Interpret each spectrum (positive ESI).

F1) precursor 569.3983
95.0339 <10> = C2H7O4+
108.0417 <7> = C4H7NNaO+
122.0574 <5> = C5H9NNaO+
179.1276 <25>
211.1174 <11>
223.1413 <32> = C10H20N2NaO2+
224.1446 <3>
266.1962 <11>
296.1942 <100>
297.1971 <14>
Annotation: Ion formula probably C26H54N6NaO6+. Eluted at 547 s.

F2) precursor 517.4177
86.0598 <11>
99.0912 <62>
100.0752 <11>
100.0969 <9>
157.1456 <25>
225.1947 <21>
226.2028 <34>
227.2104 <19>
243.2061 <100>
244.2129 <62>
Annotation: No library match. Formula: undetermined. Small ions: 99.0912 C5H11N2+, 86.0598 C4H8NO+. Eluted at 555 s.

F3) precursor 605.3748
68.0496 <3>
86.0601 <2>
114.0548 <20> = C5H8NO2+
127.1114 <4> = C8H15O+
131.0812 <25> = C5H11N2O2+
159.0761 <27> = C6H11N2O3+
177.0869 <32> = C6H13N2O4+
303.1909 <100> = C14H27N2O5+
304.1944 <14>
Annotation: Ion formula probably C28H53N4O10+. Likely class: Carboxylic acids and derivatives. Eluted at 417 s.

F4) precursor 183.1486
109.1012 <8> = C8H13+ (loss of C2H6N2O)
125.0961 <5> = C8H13O+ (loss of C2H6N2)
127.1113 <100> = C8H15O+ from *C(=O)CCCCCCC
128.1152 <10>
149.1069 <34> = C9H13N2+ (loss of CH6O)
150.1101 <6>
156.1379 <13> = C9H18NO+ (loss of HCN)
164.1304 <18> = C10H16N2+•
181.1329 <34>
183.1489 <44> = precursor
Annotation: [M+H]+ of C10H18N2O, probably N-(cyanomethyl)octanamide, CCCCCCCC(=O)NCC#N. Eluted at 524 s.
Candidates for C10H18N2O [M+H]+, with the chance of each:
- N-(cyanomethyl)octanamide, CCCCCCCC(=O)NCC#N 0.72
- not listed 0.28

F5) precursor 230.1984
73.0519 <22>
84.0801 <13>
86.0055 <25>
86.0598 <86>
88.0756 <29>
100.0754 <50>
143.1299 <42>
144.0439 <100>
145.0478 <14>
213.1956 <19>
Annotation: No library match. Formula: undetermined. Eluted at 484 s.

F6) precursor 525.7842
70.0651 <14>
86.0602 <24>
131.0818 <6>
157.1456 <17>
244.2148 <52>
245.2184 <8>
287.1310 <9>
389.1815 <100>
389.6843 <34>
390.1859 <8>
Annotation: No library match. Formula: undetermined. Small ions: 86.0602 C4H8NO+, 70.0651 C4H8N+. Eluted at 480 s.

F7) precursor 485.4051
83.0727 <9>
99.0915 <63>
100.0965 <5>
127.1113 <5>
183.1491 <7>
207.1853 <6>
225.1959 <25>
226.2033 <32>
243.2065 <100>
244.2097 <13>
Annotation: The ion at 243.2065 would be the monomer if this is a proton-bound dimer. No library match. Formula candidates: C26H53N4O4+ (87% of fragment height). Small ions: 99.0915 C5H11N2+. Eluted at 527 s.

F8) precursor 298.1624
116.0707 <17> = C5H10NO2+
123.0918 <3>
298.1625 <100> = precursor
Annotation: Ion formula probably C13H25NNaO5+. Another ion of the same compound would help confirm this. Eluted at 428 s.

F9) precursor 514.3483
86.0599 <11> = C4H8NO+
140.1072 <53> = C8H14NO+
154.1227 <52> = C9H16NO+
157.1335 <56> = C8H17N2O+
171.1491 <46> = C9H19N2O+
268.1633 <27>
309.2171 <9> = C17H29N2O3+
327.2271 <100> = C17H31N2O4+
328.2323 <14>
341.2440 <30> = C18H33N2O4+
Annotation: Ion formula probably C26H48N3O7+. Eluted at 415 s.

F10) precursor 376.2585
125.0709 <4> = C6H9N2O+
126.0540 <4> = C6H8NO2+
208.1445 <8> = C11H18N3O+
209.1283 <21> = C11H17N2O2+
218.1286 <9> = C12H16N3O+
275.1744 <11> = C16H23N2O2+ from *c1cc(NC(=O)C(C)(C)C)cc(NC(=O)C(C)(C)C)c1
292.2023 <20> = C16H26N3O2+ from *Nc1cc(NC(=O)C(C)(C)C)cc(NC(=O)C(C)(C)C)c1
293.1868 <8> = C16H25N2O3+ (loss of C5H9N)
302.1868 <16> = C17H24N3O2+ (loss of C4H10O)
376.2590 <100> = precursor
Annotation: [M+H]+ of C21H33N3O3, probably CC(C)(C)C(=O)Nc1cc(NC(=O)C(C)(C)C)cc(NC(=O)C(C)(C)C)c1. Likely class: Benzene and substituted derivatives. Eluted at 570 s.
Candidates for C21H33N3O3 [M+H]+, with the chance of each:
- CC(C)(C)C(=O)Nc1cc(NC(=O)C(C)(C)C)cc(NC(=O)C(C)(C)C)c1 0.71
- not listed 0.29

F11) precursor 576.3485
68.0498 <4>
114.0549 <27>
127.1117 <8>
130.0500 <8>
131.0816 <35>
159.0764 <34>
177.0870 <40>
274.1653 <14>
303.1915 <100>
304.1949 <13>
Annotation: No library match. Formula: undetermined. Small ions: 130.0500 C5H8NO3+, 114.0549 C5H8NO2+. Eluted at 419 s.

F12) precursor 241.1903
82.0649 <22> = C5H8N+
83.0729 <24>
85.0759 <11> = C4H9N2+
99.0915 <100> = C5H11N2+
100.0757 <10> = C5H10NO+
100.0988 <19>
125.0958 <34> = C8H13O+
224.1877 <32>
225.1929 <8>
226.2035 <23>
Annotation: Likely formula C13H24N2O2 ([M+H]+, ion C13H25N2O2+). Eluted at 522 s.

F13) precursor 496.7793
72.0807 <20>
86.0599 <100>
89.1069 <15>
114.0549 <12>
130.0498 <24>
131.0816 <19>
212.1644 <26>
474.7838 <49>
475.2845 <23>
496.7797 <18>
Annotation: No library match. Formula: undetermined. Small ions: 130.0498 C5H8NO3+, 114.0549 C5H8NO2+, 89.1069 C4H13N2+, 86.0599 C4H8NO+, 72.0807 C4H10N+. Eluted at 481 s.

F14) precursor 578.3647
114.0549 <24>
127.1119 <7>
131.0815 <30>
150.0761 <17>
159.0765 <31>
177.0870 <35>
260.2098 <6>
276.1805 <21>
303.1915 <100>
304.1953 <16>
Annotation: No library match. Formula: undetermined. Small ions: 127.1119 C8H15O+, 114.0549 C5H8NO2+. Eluted at 424 s.

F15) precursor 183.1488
121.0762 <9> = C7H9N2+ (loss of C3H10O)
123.0904 <7>
134.0826 <9>
149.1073 <100> = C9H13N2+ (loss of CH6O)
150.1104 <11>
163.1240 <11>
164.1299 <44> = C10H16N2+•
165.1349 <9>
181.1335 <87>
183.1497 <15> = precursor
Annotation: Ion formula probably C10H19N2O+. Eluted at 421 s.

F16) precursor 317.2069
70.0645 <6> = C4H8N+
86.0600 <32> = C4H8NO+
113.0709 <18> = C5H9N2O+
114.0547 <94> = C5H8NO2+
116.0703 <6> = C5H10NO2+
131.0813 <100> = C5H11N2O2+
173.0919 <77> = C7H13N2O3+
174.0964 <6>
191.1020 <33> = C7H15N2O4+
317.2068 <17> = precursor
Annotation: Likely formula C15H28N2O5 ([M+H]+, ion C15H29N2O5+). Likely class: Carboxylic acids and derivatives. Eluted at 425 s.
Candidates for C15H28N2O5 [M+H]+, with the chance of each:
- CCCCCCCC(=O)N(O)CCCC(NC(C)=O)C(=O)O (in silico) 0.12
- not listed 0.88

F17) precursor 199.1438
95.0606 <8> = C5H7N2+
123.0919 <15> = C7H11N2+ (loss of C3H8O2)
137.1067 <5> = C8H13N2+ (loss of C2H6O2)
139.0877 <6>
140.0938 <8>
157.0967 <8> = C7H13N2O2+ (loss of C3H6)
163.1218 <10> = C10H15N2+ (loss of 2 H2O)
165.1380 <5>
197.1285 <9>
199.1440 <100> = precursor
Annotation: Ion formula probably C10H19N2O2+. Eluted at 492 s.

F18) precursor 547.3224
102.0548 <3>
112.0393 <8> = C5H6NO2+
115.0386 <5> = C5H7O3+
127.1118 <10> = C8H15O+
130.0500 <38> = C5H8NO3+
131.0818 <2>
148.0606 <19> = C5H10NO4+
274.1649 <100> = C13H24NO5+
275.1682 <12>
303.1914 <5> = C14H27N2O5+
Annotation: Ion formula probably C26H47N2O10+. Eluted at 415 s.

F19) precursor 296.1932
95.0338 <28>
108.0420 <28> = C4H7NNaO+
122.0574 <22> = C5H9NNaO+
179.1277 <100>
180.1320 <13>
211.1176 <56>
223.1414 <91> = C10H20N2NaO2+ (loss of C3H7NO)
224.1450 <11>
266.1960 <41>
296.1940 <46> = precursor
Annotation: [M+Na]+ of C13H27N3O3, probably Fragin, CCCCCCCC(=O)NCC(C(C)C)[N+]([O-])=NO. Another ion of the same compound would help confirm this. Eluted at 548 s.

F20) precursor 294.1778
106.0260 <100> = C4H5NNaO+
107.0336 <7>
110.0574 <10> = C4H9NNaO+
177.1122 <44>
179.1279 <7>
209.1023 <42>
221.1262 <47> = C10H18N2NaO2+ (loss of C3H7NO)
223.1411 <5> = C10H20N2NaO2+ (loss of C3H5NO)
264.1808 <25>
294.1794 <23> = precursor
Annotation: Ion formula probably C13H25N3NaO3+. Another ion of the same compound would help confirm this. Eluted at 543 s.

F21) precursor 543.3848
84.0439 <28> = C4H6NO+
112.0751 <10> = C6H10NO+
125.0953 <8> = C8H13O+
126.0918 <5> = C7H12NO+
155.1301 <37>
156.1333 <3>
225.1955 <12> = C13H25N2O+
242.1979 <100> = C11H24N5O+
243.2021 <15>
272.1959 <4>
Annotation: Ion formula probably C26H51N6O6+. Eluted at 538 s.
Candidates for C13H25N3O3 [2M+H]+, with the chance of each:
- CCCCCC=CC(=O)NCC(C(C)C)[N+]([O-])=NO (in silico) 0.14
- not listed 0.86

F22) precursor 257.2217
81.0577 <8>
85.0753 <21> = C4H9N2+
96.0804 <68> = C6H10N+
97.0875 <29>
113.1069 <100> = C6H13N2+
114.0909 <12> = C6H12NO+
114.1134 <20>
131.1177 <8> = C6H15N2O+
239.2120 <8> = C14H27N2O+ (loss of H2O)
240.2194 <46>
Annotation: Ion formula probably C14H29N2O2+. Eluted at 566 s.

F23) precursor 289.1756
86.0600 <27> = C4H8NO+
101.0709 <9> = C4H9N2O+
112.0390 <37> = C5H6NO2+
127.1121 <10> = C8H15O+
130.0497 <100> = C5H8NO3+
131.0531 <6>
145.0601 <7> = C5H9N2O3+
163.0707 <26> = C5H11N2O4+
164.0913 <4> = C6H14NO4+
171.1255 <5>
Annotation: Likely formula C13H24N2O5 ([M+H]+, ion C13H25N2O5+). Eluted at 454 s.

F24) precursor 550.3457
70.0652 <6> = C4H8N+
89.0603 <6>
133.0861 <7>
177.1116 <5>
193.1309 <5> = C9H18N2NaO+
210.1103 <4>
276.1795 <4> = C13H26NO5+
363.2251 <100>
364.2284 <17>
550.3458 <89> = precursor
Annotation: Ion formula probably C27H49N3NaO7+. Eluted at 436 s.

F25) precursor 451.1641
83.0491 <43> = C5H7O+
117.0097 <35>
135.0204 <14> = C4H8O3P+
147.0202 <22> = C5H8O3P+
165.0309 <39> = C5H10O4P+
175.0154 <100> = C6H8O4P+
331.1305 <24>
395.1019 <94> = C15H25O8P2+ (loss of C4H8)
396.1045 <15>
451.1642 <50> = precursor
Annotation: Ion formula probably C19H33O8P2+. Eluted at 501 s.

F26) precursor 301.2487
84.0804 <93> = C5H10N+
114.0545 <11> = C5H8NO2+
129.1022 <39> = C6H13N2O+
130.0858 <31> = C6H12NO2+
131.0814 <11> = C5H11N2O2+
147.1129 <18> = C6H15N2O2+
159.0756 <9> = C6H11N2O3+
177.0875 <11>
259.0311 <10>
301.2479 <100> = precursor
Annotation: [M+H]+ of C16H32N2O3; best candidate, uncertain: Lys-C10:0, CCCCCCCCCC(=O)NC(CCCCN)C(=O)O. Likely class: Carboxylic acids and derivatives. Eluted at 440 s.
Candidates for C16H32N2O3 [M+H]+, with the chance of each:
- Lys-C10:0, CCCCCCCCCC(=O)NC(CCCCN)C(=O)O 0.63
- not listed 0.37

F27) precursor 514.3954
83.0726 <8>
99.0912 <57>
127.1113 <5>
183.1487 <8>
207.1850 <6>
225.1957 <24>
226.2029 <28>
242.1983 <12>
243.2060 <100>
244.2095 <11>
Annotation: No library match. Formula candidates: C26H52N5O5+ (89% of fragment height). Small ions: 99.0912 C5H11N2+. Eluted at 540 s.

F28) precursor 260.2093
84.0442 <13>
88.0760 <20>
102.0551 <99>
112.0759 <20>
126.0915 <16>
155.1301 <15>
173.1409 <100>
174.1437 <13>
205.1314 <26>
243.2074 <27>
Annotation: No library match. Formula: undetermined. Eluted at 414 s.

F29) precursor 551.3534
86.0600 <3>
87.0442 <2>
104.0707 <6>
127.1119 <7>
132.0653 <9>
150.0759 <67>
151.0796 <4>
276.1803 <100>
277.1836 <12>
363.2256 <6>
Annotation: The ion at 276.1803 would be the monomer if this is a proton-bound dimer. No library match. Formula candidates: C26H51N2O10+ (93% of fragment height). Small ions: 132.0653 C5H10NO3+, 127.1119 C8H15O+, 104.0707 C4H10NO2+. Eluted at 428 s.

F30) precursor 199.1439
121.0756 <23> = C7H9N2+ (loss of C3H10O2)
123.0917 <18> = C7H11N2+ (loss of C3H8O2)
133.0757 <9> = C8H9N2+ (loss of C2H10O2)
134.0838 <21> = C8H10N2+•
135.0911 <16> = C8H11N2+ (loss of C2H8O2)
140.0940 <10>
149.1077 <36> = C9H13N2+ (loss of CH6O2)
150.1128 <14>
197.1105 <42>
199.1443 <100> = precursor
Annotation: Ion formula probably C10H19N2O2+. This scan alone may not settle the call. Eluted at 437 s.

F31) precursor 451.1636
83.0489 <35> = C5H7O+
117.0098 <32>
147.0205 <20> = C5H8O3P+
165.0306 <33> = C5H10O4P+
175.0152 <100> = C6H8O4P+
181.0255 <17> = C5H10O5P+
275.0683 <15>
331.1305 <37>
395.1019 <17> = C15H25O8P2+ (loss of C4H8)
451.1639 <97> = precursor
Annotation: Ion formula probably C19H33O8P2+. Eluted at 521 s.

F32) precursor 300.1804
70.0652 <26> = C4H8N+
85.0757 <13>
86.0600 <53> = C4H8NO+
114.0548 <54> = C5H8NO2+
116.0706 <41> = C5H10NO2+
131.0815 <100>
132.0650 <10> = C5H10NO3+
149.0922 <33>
184.1324 <11> = C10H18NO2+
300.1805 <10> = precursor
Annotation: Ion formula probably C15H26NO5+. Eluted at 457 s.

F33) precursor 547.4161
73.0519 <6>
86.0598 <11> = C4H8NO+
100.0753 <6> = C5H10NO+
114.0910 <8> = C6H12NO+
157.1459 <41>
158.1491 <4>
227.2114 <22> = C13H27N2O+
244.2150 <100>
245.2171 <23>
274.2118 <8> = C13H28N3O3+
Annotation: Ion formula probably C26H55N6O6+. Eluted at 548 s.
Candidates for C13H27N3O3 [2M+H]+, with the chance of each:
- Fragin, CCCCCCCC(=O)NCC(C(C)C)[N+]([O-])=NO 0.30
- not listed 0.70

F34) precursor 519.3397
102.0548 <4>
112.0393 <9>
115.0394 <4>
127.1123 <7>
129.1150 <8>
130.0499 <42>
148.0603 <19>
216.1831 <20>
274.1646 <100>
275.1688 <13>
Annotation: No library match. Formula: undetermined. Small ions: 130.0499 C5H8NO3+, 127.1123 C8H15O+, 112.0393 C5H6NO2+. Eluted at 410 s.

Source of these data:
Sample origin: Burkholderia cenocepacia
MS platform: impact II
Run details: method: positive mode, impact II; genotype: wild type; medium: M9 minimal medium; extract: C18 SPE; strain: K56-2
Data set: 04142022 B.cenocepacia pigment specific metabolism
